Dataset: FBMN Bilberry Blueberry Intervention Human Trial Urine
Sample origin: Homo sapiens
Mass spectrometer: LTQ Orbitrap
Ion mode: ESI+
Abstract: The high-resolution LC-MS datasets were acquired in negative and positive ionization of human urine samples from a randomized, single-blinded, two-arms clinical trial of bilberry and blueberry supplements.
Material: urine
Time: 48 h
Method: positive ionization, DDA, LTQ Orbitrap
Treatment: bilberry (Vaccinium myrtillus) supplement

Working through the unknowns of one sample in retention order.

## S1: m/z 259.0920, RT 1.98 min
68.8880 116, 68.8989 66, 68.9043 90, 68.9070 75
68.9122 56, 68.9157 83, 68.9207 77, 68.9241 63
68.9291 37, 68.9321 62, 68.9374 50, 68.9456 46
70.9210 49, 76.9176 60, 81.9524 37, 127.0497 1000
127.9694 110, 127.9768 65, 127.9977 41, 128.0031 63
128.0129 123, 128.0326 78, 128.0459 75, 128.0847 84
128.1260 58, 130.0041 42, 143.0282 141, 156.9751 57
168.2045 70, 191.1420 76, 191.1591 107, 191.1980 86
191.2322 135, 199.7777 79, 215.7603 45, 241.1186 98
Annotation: C10H15N2O6+; most likely C10H14N2O6 as [M+H]+. No structure assigned. (p = 0.72).
Fragment ions: m/z 127.0497 C5H7N2O2+; m/z 127.9977 C4H2NO4+

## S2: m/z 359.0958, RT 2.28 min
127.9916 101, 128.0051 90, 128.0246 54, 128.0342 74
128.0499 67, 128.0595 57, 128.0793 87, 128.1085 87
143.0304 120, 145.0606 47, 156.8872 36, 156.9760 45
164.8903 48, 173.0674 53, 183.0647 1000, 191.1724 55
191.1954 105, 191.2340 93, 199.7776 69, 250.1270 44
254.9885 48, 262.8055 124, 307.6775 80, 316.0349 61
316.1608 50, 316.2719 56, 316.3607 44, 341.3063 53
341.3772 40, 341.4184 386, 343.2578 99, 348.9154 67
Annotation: Mass differences fit C6H8O6 to 183.0647. No confident formula. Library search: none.

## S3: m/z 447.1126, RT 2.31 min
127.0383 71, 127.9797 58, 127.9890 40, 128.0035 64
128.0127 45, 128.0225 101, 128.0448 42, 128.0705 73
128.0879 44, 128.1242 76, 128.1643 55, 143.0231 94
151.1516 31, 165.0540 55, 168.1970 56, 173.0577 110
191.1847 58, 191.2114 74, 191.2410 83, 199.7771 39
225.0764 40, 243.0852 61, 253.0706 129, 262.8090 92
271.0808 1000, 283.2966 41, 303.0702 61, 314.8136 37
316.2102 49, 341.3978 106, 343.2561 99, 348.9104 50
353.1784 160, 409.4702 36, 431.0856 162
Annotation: Mass differences fit C6H8O6 to 271.0808. No confident formula. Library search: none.
